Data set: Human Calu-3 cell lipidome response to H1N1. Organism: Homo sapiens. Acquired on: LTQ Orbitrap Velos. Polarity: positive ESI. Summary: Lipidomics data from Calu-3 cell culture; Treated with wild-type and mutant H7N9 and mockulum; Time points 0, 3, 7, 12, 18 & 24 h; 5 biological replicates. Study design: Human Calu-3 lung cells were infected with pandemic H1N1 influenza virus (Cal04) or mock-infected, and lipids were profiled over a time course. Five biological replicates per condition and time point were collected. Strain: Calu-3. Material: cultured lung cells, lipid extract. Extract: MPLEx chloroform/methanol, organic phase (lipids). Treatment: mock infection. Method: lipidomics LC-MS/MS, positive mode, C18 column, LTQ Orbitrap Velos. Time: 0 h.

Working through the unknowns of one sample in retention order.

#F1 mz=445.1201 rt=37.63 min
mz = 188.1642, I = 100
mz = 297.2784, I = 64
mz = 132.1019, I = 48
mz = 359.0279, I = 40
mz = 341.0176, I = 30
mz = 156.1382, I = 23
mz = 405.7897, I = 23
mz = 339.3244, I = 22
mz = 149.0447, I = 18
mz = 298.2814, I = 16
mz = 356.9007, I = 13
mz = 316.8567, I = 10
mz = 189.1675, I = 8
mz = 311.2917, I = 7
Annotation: Likely metal adduct ion. Confidence 0.96.

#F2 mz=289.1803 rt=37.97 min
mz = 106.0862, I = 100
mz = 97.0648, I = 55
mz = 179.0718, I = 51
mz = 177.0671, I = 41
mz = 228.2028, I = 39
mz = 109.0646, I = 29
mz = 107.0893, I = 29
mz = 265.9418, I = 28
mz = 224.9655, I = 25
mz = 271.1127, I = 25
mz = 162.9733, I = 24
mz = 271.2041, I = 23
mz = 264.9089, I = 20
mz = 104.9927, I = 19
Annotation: By mass alone: 97.0648 C6H9O+. Formula: undetermined. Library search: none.

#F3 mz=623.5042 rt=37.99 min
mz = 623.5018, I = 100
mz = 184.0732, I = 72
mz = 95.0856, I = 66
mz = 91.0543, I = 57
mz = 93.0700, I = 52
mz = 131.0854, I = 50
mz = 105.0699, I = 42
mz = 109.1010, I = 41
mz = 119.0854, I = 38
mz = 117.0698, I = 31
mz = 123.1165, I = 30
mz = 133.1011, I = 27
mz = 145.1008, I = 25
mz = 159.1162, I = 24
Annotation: Ranked ion formulas (unconfirmed): C41H67O4+, score 0.78. If C41H67O4+: main product ions: 159.1162 C12H15+, 145.1008 C11H13+, 133.1011 C10H13+, 131.0854 C10H11+, 123.1165 C9H15+, 119.0854 C9H11+, 117.0698 C9H9+, 109.1010 C8H13+, 105.0699 C8H9+, 95.0856 C7H11+, 93.0700 C7H9+, 91.0543 C7H7+. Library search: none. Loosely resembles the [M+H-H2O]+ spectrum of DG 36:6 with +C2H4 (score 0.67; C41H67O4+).

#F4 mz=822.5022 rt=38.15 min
mz = 586.3502, I = 100
mz = 604.3401, I = 47
mz = 766.4760, I = 32
mz = 368.1534, I = 23
mz = 386.1366, I = 17, ion = C22H21NNaO4+
mz = 382.1174, I = 11
mz = 325.1285, I = 7, ion = C16H21O7+
mz = 765.4684, I = 5, ion = C47H66NaO7+
mz = 588.3959, I = 5
mz = 270.1095, I = 3
mz = 548.3113, I = 3
mz = 601.3511, I = 3
mz = 763.6759, I = 2
Annotation: Likely formula C48H69N3O7 ([M+Na]+, ion C48H69N3NaO7+). This scan alone may not settle the call. Confidence 0.83.
Ranked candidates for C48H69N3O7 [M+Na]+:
CC(C)(C)c1cc(Cn2c(=O)n(Cc3cc(C(C)(C)C)c(O)c(C(C)(C)C)c3)c(=O)n(Cc3cc(C(C)(C)C)c(O)c(C(C)(C)CO)c3)c2=O)cc(C(C)(C)C)c1O (in silico) 0.05
CC(C)(C)c1cc(Cn2c(=O)n(Cc3cc(C(C)(C)C)c(O)c(C(C)(C)C)c3)c(=O)n(C(O)c3cc(C(C)(C)C)c(O)c(C(C)(C)C)c3)c2=O)cc(C(C)(C)C)c1O (in silico) 0.03
CC(C)(C)c1cc(Cn2c(=O)n(Cc3cc(C(C)(C)C)c(O)c(C(C)(C)C)c3)c(=O)n(Cc3cc(C(C)(C)C)c(O)c(C(C)(C)C)c3O)c2=O)cc(C(C)(C)C)c1O (in silico) 0.03
something else 0.89

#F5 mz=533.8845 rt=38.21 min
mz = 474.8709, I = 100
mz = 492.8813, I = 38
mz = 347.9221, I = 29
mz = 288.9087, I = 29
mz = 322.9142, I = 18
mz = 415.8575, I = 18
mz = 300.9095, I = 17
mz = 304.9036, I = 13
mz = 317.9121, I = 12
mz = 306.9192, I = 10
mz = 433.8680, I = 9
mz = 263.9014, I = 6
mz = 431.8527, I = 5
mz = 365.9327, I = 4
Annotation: Likely inorganic or metal-containing ion. Confidence 0.80.

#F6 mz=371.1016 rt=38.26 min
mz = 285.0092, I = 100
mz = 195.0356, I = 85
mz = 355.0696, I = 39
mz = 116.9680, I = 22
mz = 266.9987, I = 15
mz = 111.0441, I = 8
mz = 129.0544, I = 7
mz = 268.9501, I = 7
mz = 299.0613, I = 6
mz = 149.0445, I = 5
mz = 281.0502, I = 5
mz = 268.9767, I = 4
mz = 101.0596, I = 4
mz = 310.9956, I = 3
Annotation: Likely siloxane background ion. Confidence 0.95.

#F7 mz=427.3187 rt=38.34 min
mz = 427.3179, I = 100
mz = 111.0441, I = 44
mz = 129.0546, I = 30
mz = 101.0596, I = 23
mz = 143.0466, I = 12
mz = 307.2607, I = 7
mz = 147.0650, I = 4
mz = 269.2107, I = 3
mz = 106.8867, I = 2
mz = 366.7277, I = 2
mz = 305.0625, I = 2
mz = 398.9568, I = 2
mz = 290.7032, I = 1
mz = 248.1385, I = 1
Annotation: By mass alone: 129.0546 C6H9O3+, 111.0441 C6H7O2+, 101.0596 C5H9O2+. Ranked ion formulas (unconfirmed): C26H44NaO3+, score 0.33. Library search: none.

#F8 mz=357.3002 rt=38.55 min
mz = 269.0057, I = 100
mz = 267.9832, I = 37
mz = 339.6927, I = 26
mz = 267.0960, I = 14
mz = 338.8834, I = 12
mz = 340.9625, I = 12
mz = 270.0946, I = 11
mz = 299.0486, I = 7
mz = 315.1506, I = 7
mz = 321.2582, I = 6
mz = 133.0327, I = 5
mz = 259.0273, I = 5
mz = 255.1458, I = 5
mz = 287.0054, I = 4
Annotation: Best ion formula, uncertain: C21H41O4+. This ion alone may not settle the call.

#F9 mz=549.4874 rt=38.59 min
mz = 549.4874, I = 100, ion = C35H65O4+ (precursor)
mz = 377.3969, I = 86
mz = 95.0857, I = 51, ion = C7H11+
mz = 395.4077, I = 40
mz = 109.1013, I = 31, ion = C8H13+
mz = 121.1012, I = 28, ion = C9H13+
mz = 135.1169, I = 24, ion = C10H15+
mz = 531.4000, I = 22
mz = 123.1167, I = 22, ion = C9H15+
mz = 237.2208, I = 19, ion = C16H29O+
mz = 97.1013, I = 18, ion = C7H13+
mz = 137.1324, I = 15, ion = C10H17+
mz = 219.2104, I = 13, ion = C16H27+
mz = 239.2366, I = 12, ion = C16H31O+
Annotation: Ion formula C35H65O4+; adduct and structure open. Confidence 0.99.

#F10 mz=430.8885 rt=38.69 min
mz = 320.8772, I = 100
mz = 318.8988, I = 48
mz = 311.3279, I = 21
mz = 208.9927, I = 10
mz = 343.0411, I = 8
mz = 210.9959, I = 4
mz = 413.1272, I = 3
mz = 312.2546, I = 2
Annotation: Likely inorganic or metal-containing ion. This scan alone may not settle the call. Confidence 0.78.

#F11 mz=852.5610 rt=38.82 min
mz = 184.0728, I = 100, ion = C5H15NO4P+
mz = 634.3355, I = 12
mz = 146.9816, I = 12
mz = 667.4770, I = 11, ion = C38H67O9+
mz = 754.5540, I = 10
mz = 793.6028, I = 9
mz = 207.9972, I = 9
mz = 384.1635, I = 7
mz = 126.0027, I = 7
mz = 668.6434, I = 7
mz = 534.9731, I = 6
mz = 260.1107, I = 6
mz = 657.0991, I = 6
mz = 764.4364, I = 6
Annotation: Best ion formula, uncertain: C43H83NO13P+. This ion alone may not settle the call. Confidence 0.84.

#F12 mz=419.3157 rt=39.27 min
mz = 149.0231, I = 100, ion = C8H5O3+
mz = 360.8386, I = 71
mz = 117.0698, I = 3
mz = 347.1949, I = 3
mz = 347.7003, I = 3
mz = 290.2018, I = 2
mz = 243.7665, I = 2
mz = 268.1784, I = 2
mz = 117.0492, I = 2
mz = 106.0829, I = 2
Annotation: Likely formula C26H42O4 ([M+H]+, ion C26H43O4+). Likely class: Benzene and substituted derivatives. This scan alone may not settle the call. Confidence 0.82.
Ranked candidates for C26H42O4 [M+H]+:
Diisononyl phthalate, CC(C)CCCCCCOC(=O)c1ccccc1C(=O)OCCCCCCC(C)C 0.30
2-(16-methylheptadecoxycarbonyl)benzoic acid, CC(C)CCCCCCCCCCCCCCCOC(=O)c1ccccc1C(=O)O 0.04
Octyl decyl phthalate, CCCCCCCCCCOC(=O)c1ccccc1C(=O)OCCCCCCCC 0.03
something else 0.63

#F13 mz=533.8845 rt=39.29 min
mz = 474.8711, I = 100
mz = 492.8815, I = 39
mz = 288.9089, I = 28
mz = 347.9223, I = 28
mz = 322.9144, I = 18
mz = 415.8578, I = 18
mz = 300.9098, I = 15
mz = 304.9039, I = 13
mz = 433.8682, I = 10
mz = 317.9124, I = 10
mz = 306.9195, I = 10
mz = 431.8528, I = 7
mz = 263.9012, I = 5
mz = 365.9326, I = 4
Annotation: Likely inorganic or metal-containing ion. Confidence 0.80.

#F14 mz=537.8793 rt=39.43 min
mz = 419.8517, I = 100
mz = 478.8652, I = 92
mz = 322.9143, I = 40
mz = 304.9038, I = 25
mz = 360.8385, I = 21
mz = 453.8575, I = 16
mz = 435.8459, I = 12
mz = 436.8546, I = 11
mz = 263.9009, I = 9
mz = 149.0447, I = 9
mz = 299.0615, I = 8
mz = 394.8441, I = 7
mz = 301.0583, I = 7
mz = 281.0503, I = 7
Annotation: Likely inorganic or metal-containing ion. Confidence 0.80.

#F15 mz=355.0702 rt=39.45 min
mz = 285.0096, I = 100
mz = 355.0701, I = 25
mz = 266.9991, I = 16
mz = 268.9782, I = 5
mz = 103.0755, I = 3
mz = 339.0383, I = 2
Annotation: Likely siloxane background ion. Confidence 0.95.

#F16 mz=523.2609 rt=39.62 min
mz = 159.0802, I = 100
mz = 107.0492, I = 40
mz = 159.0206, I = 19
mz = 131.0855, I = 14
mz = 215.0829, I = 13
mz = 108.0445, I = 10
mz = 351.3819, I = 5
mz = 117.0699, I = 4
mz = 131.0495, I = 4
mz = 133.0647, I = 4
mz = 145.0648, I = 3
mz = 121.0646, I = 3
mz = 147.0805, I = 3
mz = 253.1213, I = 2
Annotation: By mass alone: 131.0855 C10H11+, 108.0445 C6H6NO+, 107.0492 C7H7O+. Formula: undetermined. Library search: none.

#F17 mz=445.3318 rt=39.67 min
mz = 149.0233, I = 100, ion = C8H5O3+
mz = 359.0283, I = 20
mz = 139.1479, I = 10, ion = C10H19+
mz = 149.0455, I = 10
mz = 341.0200, I = 8
mz = 97.1014, I = 8, ion = C7H13+
mz = 167.0349, I = 7
mz = 168.1108, I = 5
mz = 390.0374, I = 4
mz = 164.8034, I = 4
mz = 137.8248, I = 4
mz = 196.2411, I = 4
mz = 102.9889, I = 4
mz = 142.1288, I = 4
Annotation: Best ion formula, uncertain: C28H45O4+. This scan alone may not settle the call. Confidence 0.88.
Ranked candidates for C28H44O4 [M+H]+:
CCCCCCC=CCCOC(=O)c1ccccc1C(=O)OCCCCCCCCCC (in silico) 0.09
CC1CCC(C(C)C)C(OC(=O)C2=CCC(C(=O)OC3CC(C)CCC3C(C)C)=CC2)C1 0.03
something else 0.88

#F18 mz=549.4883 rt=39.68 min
mz = 549.4876, I = 100, ion = C35H65O4+ (precursor)
mz = 95.0857, I = 56, ion = C7H11+
mz = 109.1013, I = 48, ion = C8H13+
mz = 121.1012, I = 29, ion = C9H13+
mz = 135.1169, I = 27, ion = C10H15+
mz = 97.1013, I = 26, ion = C7H13+
mz = 123.1168, I = 25, ion = C9H15+
mz = 377.3972, I = 22
mz = 111.1169, I = 17, ion = C8H15+
mz = 211.2056, I = 14, ion = C14H27O+
mz = 265.2523, I = 12, ion = C18H33O+
mz = 137.1328, I = 12, ion = C10H17+
mz = 149.1326, I = 10, ion = C11H17+
mz = 93.0700, I = 9, ion = C7H9+
Annotation: Likely formula C35H66O5 ([M+H-H2O]+, ion C35H65O4+). Likely class: Glycerolipids. Confidence 0.90.

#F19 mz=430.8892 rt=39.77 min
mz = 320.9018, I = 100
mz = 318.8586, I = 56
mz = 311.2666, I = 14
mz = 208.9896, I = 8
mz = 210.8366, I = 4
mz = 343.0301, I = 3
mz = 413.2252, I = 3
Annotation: Likely inorganic or metal-containing ion. This scan alone may not settle the call. Confidence 0.78.

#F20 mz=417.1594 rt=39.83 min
mz = 417.1586, I = 100, ion = C19H31O6P2+ (precursor)
mz = 229.0022, I = 26, ion = C5H11O6P2+
mz = 147.1167, I = 19, ion = C11H15+
mz = 361.0960, I = 12, ion = C15H23O6P2+
mz = 223.0514, I = 6, ion = C11H12O3P+
mz = 279.1143, I = 5, ion = C15H20O3P+
mz = 305.0339, I = 5, ion = C11H15O6P2+
mz = 215.1425, I = 5, ion = C15H19O+
mz = 189.1636, I = 3, ion = C14H21+
mz = 161.1323, I = 2, ion = C12H17+
mz = 165.0309, I = 2
mz = 159.0803, I = 2, ion = C11H11O+
mz = 147.0204, I = 1, ion = C5H8O3P+
mz = 91.0543, I = 1, ion = C7H7+
Annotation: [M+H]+ of C19H30O6P2; a weak lead is CC(C)(C)c1ccc(OP2OCC3(COP(O)OC3)CO2)c(C(C)(C)C)c1 or something close to it. Confidence 0.51.
Ranked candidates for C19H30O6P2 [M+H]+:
CC(C)(C)c1ccc(OP2OCC3(COP(O)OC3)CO2)c(C(C)(C)C)c1 0.35
something else 0.65

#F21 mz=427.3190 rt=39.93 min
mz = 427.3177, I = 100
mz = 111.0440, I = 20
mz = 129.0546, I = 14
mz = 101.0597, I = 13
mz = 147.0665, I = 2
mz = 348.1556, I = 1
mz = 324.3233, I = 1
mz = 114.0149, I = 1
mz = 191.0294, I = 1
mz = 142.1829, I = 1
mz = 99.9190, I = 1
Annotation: By mass alone: 147.0665 C7H7N4+, 129.0546 C6H9O3+, 111.0440 C6H7O2+, 101.0597 C5H9O2+. Ranked ion formulas (unconfirmed): C28H43O3+, score 0.09. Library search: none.

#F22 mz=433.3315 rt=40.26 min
mz = 149.0232, I = 100, ion = C8H5O3+
mz = 98.9842, I = 66
mz = 210.9489, I = 11
mz = 208.9533, I = 8
mz = 409.0131, I = 3
mz = 280.7924, I = 3
mz = 190.2111, I = 3
mz = 291.8474, I = 3
mz = 416.7826, I = 3
mz = 271.0896, I = 2
Annotation: Best ion formula, uncertain: C27H45O4+. Confidence 0.58.
Ranked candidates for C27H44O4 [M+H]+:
2-O-decyl 1-O-nonyl benzene-1,2-dicarboxylate, CCCCCCCCCCOC(=O)c1ccccc1C(=O)OCCCCCCCCC 0.16
something else 0.84

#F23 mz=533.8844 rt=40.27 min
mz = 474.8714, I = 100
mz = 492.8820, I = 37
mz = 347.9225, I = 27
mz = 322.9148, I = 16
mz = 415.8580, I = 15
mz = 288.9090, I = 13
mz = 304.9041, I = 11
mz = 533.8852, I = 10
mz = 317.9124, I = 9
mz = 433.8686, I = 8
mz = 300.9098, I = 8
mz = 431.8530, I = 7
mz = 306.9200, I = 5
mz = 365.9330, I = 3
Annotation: Likely inorganic or metal-containing ion. Confidence 0.80.

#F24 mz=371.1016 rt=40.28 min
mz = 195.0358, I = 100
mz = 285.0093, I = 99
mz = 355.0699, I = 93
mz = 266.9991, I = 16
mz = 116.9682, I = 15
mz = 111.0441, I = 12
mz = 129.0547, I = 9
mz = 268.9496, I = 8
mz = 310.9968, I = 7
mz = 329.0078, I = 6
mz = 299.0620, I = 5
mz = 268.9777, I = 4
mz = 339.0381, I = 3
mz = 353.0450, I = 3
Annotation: Likely siloxane background ion. Confidence 0.95.

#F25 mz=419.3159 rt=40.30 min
mz = 149.0233, I = 100, ion = C8H5O3+
mz = 360.8395, I = 47
mz = 117.0697, I = 5, ion = C9H9+
mz = 167.0325, I = 4
mz = 112.0876, I = 3
mz = 92.0634, I = 3
mz = 172.7959, I = 3
mz = 394.4729, I = 3
mz = 131.0728, I = 3
mz = 127.1385, I = 3
Annotation: Best ion formula, uncertain: C26H43O4+. Likely class: Benzene and substituted derivatives. This scan alone may not settle the call. Confidence 0.84.
Ranked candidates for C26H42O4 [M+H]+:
Diisononyl phthalate, CC(C)CCCCCCOC(=O)c1ccccc1C(=O)OCCCCCCC(C)C 0.13
Octyl decyl phthalate, CCCCCCCCCCOC(=O)c1ccccc1C(=O)OCCCCCCCC 0.04
2-O-butan-2-yl 1-O-tetradecyl benzene-1,2-dicarboxylate, CCCCCCCCCCCCCCOC(=O)c1ccccc1C(=O)OC(C)CC 0.03
2-O-(5-methylhexyl) 1-O-undecyl benzene-1,2-dicarboxylate, CCCCCCCCCCCOC(=O)c1ccccc1C(=O)OCCCCC(C)C 0.03
something else 0.77

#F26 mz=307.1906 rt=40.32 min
mz = 149.0231, I = 100, ion = C8H5O3+
mz = 251.0468, I = 8
mz = 121.0287, I = 7, ion = C7H5O2+
mz = 265.9882, I = 6
mz = 223.9772, I = 5
mz = 95.0855, I = 4
mz = 121.1012, I = 3
mz = 267.9406, I = 2
mz = 124.9054, I = 2
mz = 113.0417, I = 2
Annotation: Likely formula C18H26O4 ([M+H]+, ion C18H27O4+). Likely class: Benzene and substituted derivatives. Confidence 0.98.
Ranked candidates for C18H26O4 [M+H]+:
Dipentyl phthalate, CCCCCOC(=O)c1ccccc1C(=O)OCCCCC 0.28
Decyl hydrogen phthalate, CCCCCCCCCCOC(=O)c1ccccc1C(=O)O 0.05
Monoisodecyl phthalate, CC(C)CCCCCCCOC(=O)c1ccccc1C(=O)O 0.04
1-O-butyl 2-O-hexyl benzene-1,2-dicarboxylate, CCCCCCOC(=O)c1ccccc1C(=O)OCCCC 0.03
something else 0.60

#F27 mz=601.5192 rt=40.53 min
mz = 601.5183, I = 100, ion = C39H69O4+ (precursor)
mz = 95.0856, I = 72, ion = C7H11+
mz = 109.1012, I = 41, ion = C8H13+
mz = 121.1011, I = 32, ion = C9H13+
mz = 123.1168, I = 30, ion = C9H15+
mz = 135.1167, I = 29, ion = C10H15+
mz = 97.1012, I = 22, ion = C7H13+
mz = 265.2520, I = 20, ion = C18H33O+
mz = 149.1322, I = 17, ion = C11H17+
mz = 93.0699, I = 16, ion = C7H9+
mz = 107.0854, I = 15, ion = C8H11+
mz = 263.2368, I = 13, ion = C18H31O+
mz = 137.1324, I = 13, ion = C10H17+
mz = 111.1168, I = 11, ion = C8H15+
Annotation: Likely formula C39H70O5 ([M+H-H2O]+, ion C39H69O4+). Confidence 0.83.

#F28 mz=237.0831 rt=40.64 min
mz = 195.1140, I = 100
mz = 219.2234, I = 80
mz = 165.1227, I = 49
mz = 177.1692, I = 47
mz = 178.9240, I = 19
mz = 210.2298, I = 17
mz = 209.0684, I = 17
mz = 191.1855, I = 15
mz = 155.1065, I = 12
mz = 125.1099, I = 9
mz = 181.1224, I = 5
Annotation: Probably not a sample metabolite as such: calcium adduct ion, CaC8H21O3S+. This scan alone may not settle the call. Confidence 0.91.

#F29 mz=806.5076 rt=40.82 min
mz = 588.3336, I = 100, ion = C36H46NO6+
mz = 370.1596, I = 53, ion = C28H20N+
mz = 241.1113, I = 8
mz = 589.0344, I = 4
Annotation: Likely formula C48H69N3O6 ([M+Na]+, ion C48H69N3NaO6+). Likely class: Benzene and substituted derivatives. This scan alone may not settle the call. Confidence 0.75.
Ranked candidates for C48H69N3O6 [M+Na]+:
Irganox 3114, CC(C)(C)c1cc(Cn2c(=O)n(Cc3cc(C(C)(C)C)c(O)c(C(C)(C)C)c3)c(=O)n(Cc3cc(C(C)(C)C)c(O)c(C(C)(C)C)c3)c2=O)cc(C(C)(C)C)c1O 0.30
something else 0.70
